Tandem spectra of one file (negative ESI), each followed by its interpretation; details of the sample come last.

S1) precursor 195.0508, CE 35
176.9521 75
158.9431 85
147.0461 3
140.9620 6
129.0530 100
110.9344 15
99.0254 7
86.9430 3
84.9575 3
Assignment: Tentative composition C6H11O7-. A better scan would help confirm this. Some main peaks are unassigned, so the spectrum may be mixed. The spectrum may be mixed. Retention 725 s.

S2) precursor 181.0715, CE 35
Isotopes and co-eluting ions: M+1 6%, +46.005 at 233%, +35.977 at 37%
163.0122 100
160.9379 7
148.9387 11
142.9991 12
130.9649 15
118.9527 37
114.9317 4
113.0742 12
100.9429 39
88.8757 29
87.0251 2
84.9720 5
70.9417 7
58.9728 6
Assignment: Tentative composition C6H13O6-. Some main peaks are unassigned, so the spectrum may be mixed. Retention 731 s.

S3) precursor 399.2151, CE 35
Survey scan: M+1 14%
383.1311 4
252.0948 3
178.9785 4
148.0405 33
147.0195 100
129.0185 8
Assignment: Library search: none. No confident formula. Retention 714 s.

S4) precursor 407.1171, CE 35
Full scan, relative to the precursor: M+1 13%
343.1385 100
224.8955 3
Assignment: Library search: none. Formula candidates: C20H23O7S-, score 0.29. Retention 759 s.

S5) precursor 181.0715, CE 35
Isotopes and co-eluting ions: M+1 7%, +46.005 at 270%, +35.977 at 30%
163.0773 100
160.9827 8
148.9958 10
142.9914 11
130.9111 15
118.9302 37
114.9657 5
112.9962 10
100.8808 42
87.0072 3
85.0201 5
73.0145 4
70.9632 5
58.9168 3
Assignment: Tentative composition C6H13O6-. Some main peaks are unassigned, so the spectrum may be mixed. Retention 732 s.

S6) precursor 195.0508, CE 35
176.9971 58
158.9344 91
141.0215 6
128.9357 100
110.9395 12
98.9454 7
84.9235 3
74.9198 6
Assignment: Tentative composition C6H11O7-. Some main peaks are unassigned, so the spectrum may be mixed. The spectrum may be mixed. Retention 731 s.

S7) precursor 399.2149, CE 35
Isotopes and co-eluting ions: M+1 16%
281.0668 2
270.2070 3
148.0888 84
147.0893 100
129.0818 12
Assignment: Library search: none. No confident formula. Retention 716 s.

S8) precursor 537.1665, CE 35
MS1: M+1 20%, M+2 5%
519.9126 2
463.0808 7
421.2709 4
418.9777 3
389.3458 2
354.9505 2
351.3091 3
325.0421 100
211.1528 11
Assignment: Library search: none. Formula candidates: C23H29N4O9S-, score 0.10. Retention 734 s.

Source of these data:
Listed for the study as a whole: Petroselinum crispum, blank sample
Mass spectrometer: LTQ-FT (Thermo Fisher Scientific)
Sample: organism: Petroselinum crispum; cultivar: Paramount; tissue: root; treatment: cultivation shelf grown, 15N labeled
Project: LC-MS analysis of parsley
